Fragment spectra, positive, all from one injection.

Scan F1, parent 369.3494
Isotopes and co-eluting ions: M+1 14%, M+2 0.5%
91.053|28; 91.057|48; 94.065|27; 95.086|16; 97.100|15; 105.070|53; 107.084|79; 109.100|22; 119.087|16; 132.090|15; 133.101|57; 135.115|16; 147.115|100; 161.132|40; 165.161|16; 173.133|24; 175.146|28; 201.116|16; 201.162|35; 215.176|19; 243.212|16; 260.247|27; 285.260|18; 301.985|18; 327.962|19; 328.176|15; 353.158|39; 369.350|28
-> Ion formula probably C27H45+. A better scan would help confirm this. Much of the strong signal is not assigned to this ion. Retention time: 733 s. CE 15.

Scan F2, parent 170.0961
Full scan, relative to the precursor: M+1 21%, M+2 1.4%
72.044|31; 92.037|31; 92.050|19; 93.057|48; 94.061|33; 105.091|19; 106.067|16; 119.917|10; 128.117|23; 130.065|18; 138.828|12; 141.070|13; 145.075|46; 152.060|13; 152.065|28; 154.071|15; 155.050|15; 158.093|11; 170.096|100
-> Ion formula probably C12H12N+. A better scan would help confirm this. Much of the strong signal is not assigned to this ion. Retention time: 734 s. CE 15.

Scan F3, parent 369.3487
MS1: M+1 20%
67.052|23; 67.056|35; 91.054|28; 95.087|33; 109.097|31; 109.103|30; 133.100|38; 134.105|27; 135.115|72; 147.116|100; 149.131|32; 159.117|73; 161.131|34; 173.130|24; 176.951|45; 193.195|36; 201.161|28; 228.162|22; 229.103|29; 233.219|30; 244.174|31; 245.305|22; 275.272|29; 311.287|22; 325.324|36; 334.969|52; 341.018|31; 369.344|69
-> Formula: undetermined. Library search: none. Retention time: 741 s. CE 15.

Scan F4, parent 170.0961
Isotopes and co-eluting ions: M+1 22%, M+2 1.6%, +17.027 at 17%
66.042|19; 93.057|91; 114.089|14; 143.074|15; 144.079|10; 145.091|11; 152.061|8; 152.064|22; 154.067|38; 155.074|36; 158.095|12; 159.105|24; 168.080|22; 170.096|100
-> Composition C12H12N+; not identified further. A better scan would help confirm this. Retention time: 742 s. CE 15.

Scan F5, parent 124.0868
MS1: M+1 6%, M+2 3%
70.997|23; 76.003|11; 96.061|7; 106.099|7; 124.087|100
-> Ion formula probably C6H10N3+. Retention time: 746 s. CE 15.

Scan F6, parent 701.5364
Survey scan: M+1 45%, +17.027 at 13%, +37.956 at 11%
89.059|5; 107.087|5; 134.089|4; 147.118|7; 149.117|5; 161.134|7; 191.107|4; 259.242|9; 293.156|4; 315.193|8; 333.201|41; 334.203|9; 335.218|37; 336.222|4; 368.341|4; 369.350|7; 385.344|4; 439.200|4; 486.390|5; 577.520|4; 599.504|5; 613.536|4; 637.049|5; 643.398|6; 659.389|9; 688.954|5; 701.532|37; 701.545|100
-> Formula: undetermined. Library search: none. Retention time: 750 s. CE 15.

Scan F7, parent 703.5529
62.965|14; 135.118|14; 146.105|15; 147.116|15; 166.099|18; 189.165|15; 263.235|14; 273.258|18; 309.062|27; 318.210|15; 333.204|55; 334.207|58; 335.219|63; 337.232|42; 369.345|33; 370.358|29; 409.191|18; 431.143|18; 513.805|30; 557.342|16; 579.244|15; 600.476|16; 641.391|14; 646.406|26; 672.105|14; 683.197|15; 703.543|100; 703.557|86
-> Formula: undetermined. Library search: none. The spectrum may be mixed. Retention time: 756 s. CE 15.

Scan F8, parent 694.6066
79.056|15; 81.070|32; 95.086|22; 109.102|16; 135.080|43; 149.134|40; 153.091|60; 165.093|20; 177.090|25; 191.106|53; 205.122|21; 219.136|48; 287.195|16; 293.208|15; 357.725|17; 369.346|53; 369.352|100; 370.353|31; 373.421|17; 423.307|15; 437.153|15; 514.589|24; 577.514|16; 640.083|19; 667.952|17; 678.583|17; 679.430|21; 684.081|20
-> Formula: undetermined. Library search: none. The spectrum may be mixed. Retention time: 759 s. CE 15.

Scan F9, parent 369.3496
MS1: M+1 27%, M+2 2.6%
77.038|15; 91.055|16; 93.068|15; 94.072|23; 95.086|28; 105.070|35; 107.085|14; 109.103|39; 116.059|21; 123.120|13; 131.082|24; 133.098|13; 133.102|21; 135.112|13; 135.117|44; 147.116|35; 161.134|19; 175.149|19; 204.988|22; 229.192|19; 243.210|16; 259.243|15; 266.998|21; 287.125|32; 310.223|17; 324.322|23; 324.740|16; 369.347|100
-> Formula: undetermined. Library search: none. Retention time: 759 s. CE 15.

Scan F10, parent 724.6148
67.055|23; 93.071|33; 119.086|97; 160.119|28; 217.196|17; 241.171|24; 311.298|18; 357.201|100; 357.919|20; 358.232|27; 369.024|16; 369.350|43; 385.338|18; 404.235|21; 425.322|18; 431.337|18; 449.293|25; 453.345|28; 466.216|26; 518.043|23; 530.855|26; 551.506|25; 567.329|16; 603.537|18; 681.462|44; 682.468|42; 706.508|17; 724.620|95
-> Formula: undetermined. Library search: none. The spectrum may be mixed. Retention time: 760 s. CE 15.

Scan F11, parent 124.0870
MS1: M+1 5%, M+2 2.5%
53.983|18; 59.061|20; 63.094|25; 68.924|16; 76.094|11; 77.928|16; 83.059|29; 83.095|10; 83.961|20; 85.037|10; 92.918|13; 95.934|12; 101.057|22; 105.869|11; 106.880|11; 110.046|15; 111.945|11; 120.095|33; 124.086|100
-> Composition C6H10N3+; not identified further. A better scan would help confirm this. Much of the strong signal is not assigned to this ion. Retention time: 761 s. CE 15.

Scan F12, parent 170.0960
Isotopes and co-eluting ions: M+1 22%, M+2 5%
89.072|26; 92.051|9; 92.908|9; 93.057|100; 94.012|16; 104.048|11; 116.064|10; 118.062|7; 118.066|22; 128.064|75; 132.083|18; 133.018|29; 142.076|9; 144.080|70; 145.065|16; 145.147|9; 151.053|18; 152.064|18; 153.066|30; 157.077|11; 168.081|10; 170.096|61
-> Composition C12H12N+; not identified further. Retention time: 764 s. CE 15.

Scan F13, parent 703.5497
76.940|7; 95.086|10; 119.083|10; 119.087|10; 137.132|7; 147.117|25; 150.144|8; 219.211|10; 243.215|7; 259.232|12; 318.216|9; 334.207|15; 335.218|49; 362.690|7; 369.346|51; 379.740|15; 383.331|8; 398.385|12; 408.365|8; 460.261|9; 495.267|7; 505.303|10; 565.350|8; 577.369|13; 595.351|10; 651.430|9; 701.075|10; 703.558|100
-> Formula: undetermined. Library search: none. The spectrum may be mixed. Retention time: 765 s. CE 15.

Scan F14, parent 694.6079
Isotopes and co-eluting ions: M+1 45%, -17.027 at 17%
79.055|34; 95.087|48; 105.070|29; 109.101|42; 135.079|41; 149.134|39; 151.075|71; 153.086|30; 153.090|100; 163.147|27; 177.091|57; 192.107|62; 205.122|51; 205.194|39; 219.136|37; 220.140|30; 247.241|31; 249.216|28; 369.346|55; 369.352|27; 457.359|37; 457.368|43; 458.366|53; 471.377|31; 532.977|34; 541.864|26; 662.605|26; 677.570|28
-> Ion formula probably C46H80NO3+. A better scan would help confirm this. Retention time: 766 s. CE 15.

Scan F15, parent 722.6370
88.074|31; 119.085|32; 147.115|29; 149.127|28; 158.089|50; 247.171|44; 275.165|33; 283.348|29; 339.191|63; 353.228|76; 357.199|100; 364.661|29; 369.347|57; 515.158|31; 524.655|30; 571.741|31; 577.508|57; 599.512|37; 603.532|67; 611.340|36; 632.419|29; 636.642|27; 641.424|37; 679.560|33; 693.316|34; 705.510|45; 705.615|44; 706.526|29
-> Precursor loses NH3 to 705.615. Formula: undetermined. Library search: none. The spectrum may be mixed. Retention time: 771 s. CE 15.

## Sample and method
Mass spectrometer: Waters SYNAPT G2-S
